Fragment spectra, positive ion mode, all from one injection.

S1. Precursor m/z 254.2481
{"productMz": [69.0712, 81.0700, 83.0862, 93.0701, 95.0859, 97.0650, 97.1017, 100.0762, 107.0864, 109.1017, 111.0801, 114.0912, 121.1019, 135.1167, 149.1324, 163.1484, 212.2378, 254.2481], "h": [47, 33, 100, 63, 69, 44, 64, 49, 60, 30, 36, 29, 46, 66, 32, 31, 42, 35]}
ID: Neutral losses: C2H2O to 212.2378. C16H32NO+; most likely C16H31NO as [M+H]+. No structure assigned. Likely class: Fatty Acyls. It comes off at 7.2 min.

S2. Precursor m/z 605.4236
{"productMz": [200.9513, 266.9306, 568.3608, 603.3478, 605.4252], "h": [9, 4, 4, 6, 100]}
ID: The ion is C30H62NaO10+. Another ion of the same compound would help confirm this. It comes off at 7.3 min.

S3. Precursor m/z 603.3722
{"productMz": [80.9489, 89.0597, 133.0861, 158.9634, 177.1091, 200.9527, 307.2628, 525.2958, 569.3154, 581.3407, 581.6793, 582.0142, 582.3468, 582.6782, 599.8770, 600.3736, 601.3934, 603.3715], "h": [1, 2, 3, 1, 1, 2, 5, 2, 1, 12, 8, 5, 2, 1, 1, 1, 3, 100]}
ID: Low-mass fragments fit 133.0861 C6H13O3+, 89.0597 C4H9O2+. Commonly read as 133.0861 (polyethylene glycol unit), 89.0597 (polyethylene glycol unit), though other structures fit. No confident formula. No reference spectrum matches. It comes off at 7.4 min.

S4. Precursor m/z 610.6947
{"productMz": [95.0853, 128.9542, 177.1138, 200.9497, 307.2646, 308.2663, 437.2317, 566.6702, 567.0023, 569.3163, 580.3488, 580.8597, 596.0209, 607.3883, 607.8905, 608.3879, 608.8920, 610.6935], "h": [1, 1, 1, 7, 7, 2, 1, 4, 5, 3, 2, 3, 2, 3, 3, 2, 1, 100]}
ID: Low-mass fragments fit 95.0853 C7H11+. No confident formula. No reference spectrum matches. It comes off at 7.5 min.

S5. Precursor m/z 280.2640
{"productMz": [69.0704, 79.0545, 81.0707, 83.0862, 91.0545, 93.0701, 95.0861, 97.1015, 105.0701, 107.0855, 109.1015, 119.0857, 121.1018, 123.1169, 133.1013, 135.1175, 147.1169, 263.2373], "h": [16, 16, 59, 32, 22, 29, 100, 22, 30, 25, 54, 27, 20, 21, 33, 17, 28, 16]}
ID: Neutral losses: NH3 to 263.2373. Tentatively the lipid FA 18:2 amide (C18H33NO, [M+H]+). It comes off at 7.5 min.

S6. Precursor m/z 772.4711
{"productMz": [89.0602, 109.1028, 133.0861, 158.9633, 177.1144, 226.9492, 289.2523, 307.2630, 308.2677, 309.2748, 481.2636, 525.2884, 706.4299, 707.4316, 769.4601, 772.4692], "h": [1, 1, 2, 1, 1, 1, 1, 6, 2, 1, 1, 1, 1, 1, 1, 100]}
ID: Low-mass fragments fit 133.0861 C6H13O3+, 89.0602 C4H9O2+. Commonly read as 133.0861 (polyethylene glycol unit), 89.0602 (polyethylene glycol unit), though other structures fit. No confident formula. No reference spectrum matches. It comes off at 7.5 min.

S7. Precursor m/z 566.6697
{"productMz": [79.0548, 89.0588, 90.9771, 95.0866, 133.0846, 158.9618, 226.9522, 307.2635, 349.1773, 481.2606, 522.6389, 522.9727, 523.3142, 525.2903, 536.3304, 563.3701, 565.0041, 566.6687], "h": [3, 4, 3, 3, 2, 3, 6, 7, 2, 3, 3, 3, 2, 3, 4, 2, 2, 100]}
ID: Likely inorganic or metal-containing ion. This scan alone may not settle the call. It comes off at 7.5 min.

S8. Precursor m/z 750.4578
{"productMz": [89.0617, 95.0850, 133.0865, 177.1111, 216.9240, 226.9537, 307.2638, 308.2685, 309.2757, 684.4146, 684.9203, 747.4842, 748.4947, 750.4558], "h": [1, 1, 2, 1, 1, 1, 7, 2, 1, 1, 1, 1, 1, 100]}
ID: Low-mass fragments fit 133.0865 C6H13O3+, 95.0850 C7H11+. Commonly read as 133.0865 (polyethylene glycol unit), though other structures fit. No confident formula. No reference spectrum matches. It comes off at 7.5 min.

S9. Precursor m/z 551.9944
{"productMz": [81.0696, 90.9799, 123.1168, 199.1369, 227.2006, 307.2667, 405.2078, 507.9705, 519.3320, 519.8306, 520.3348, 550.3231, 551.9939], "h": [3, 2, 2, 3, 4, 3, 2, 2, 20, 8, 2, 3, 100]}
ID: Low-mass fragments fit 123.1168 C9H15+, 81.0696 C6H9+. No confident formula. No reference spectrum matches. It comes off at 7.5 min.

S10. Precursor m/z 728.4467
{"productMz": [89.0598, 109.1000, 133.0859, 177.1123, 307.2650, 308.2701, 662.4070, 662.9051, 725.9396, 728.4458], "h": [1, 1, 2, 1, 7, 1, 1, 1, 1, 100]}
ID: Low-mass fragments fit 133.0859 C6H13O3+, 89.0598 C4H9O2+. Commonly read as 133.0859 (polyethylene glycol unit), 89.0598 (polyethylene glycol unit), though other structures fit. No confident formula. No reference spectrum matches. It comes off at 7.5 min.

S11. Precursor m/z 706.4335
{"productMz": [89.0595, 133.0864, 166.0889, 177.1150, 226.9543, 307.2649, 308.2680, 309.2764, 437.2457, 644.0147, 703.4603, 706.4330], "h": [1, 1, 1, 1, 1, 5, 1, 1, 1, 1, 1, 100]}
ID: Low-mass fragments fit 133.0864 C6H13O3+, 89.0595 C4H9O2+. Commonly read as 133.0864 (polyethylene glycol unit), 89.0595 (polyethylene glycol unit), though other structures fit. No confident formula. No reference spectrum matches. It comes off at 7.5 min.

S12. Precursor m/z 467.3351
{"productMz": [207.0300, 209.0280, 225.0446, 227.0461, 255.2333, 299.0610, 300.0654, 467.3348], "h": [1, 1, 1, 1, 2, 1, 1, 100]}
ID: Likely siloxane background ion. This scan alone may not settle the call. It comes off at 7.7 min.

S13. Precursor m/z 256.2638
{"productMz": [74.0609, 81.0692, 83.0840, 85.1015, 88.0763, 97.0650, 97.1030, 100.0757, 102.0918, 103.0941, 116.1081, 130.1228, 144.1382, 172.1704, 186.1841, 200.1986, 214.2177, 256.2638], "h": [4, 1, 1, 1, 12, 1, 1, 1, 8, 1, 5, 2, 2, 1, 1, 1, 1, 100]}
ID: [M+H]+ of C16H33NO; probably Palmitamide, CCCCCCCCCCCCCCCC(N)=O or a near isomer. Likely class: Fatty Acyls. It comes off at 7.8 min.
Structure candidates for C16H33NO [M+H]+, most likely first: Palmitamide, CCCCCCCCCCCCCCCC(N)=O: 74%; not listed: 26%

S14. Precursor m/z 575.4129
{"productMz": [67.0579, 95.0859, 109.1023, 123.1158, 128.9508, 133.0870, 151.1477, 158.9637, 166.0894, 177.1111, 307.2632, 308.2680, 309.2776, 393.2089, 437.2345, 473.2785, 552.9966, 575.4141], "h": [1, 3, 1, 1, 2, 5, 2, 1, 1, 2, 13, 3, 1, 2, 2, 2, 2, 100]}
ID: Low-mass fragments fit 151.1477 C11H19+, 95.0859 C7H11+. No confident formula. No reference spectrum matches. It comes off at 7.8 min.

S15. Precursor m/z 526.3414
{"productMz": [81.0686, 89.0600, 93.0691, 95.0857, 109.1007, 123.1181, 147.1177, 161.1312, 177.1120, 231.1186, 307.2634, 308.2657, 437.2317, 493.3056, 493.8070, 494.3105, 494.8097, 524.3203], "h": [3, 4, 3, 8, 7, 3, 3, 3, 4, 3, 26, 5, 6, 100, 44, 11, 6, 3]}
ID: Low-mass fragments fit 109.1007 C8H13+, 95.0857 C7H11+. No confident formula. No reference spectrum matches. It comes off at 7.9 min.

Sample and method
Source given for the study: Marine Sediment
Instrument: impact
Extract: 50% methanol
Method: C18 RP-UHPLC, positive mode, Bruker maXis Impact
Material: marine reef sediment
Dataset: SEED Sediment Samples Dec 2018
Keywords: Marine Sediment, Reef, Soil
MassIVE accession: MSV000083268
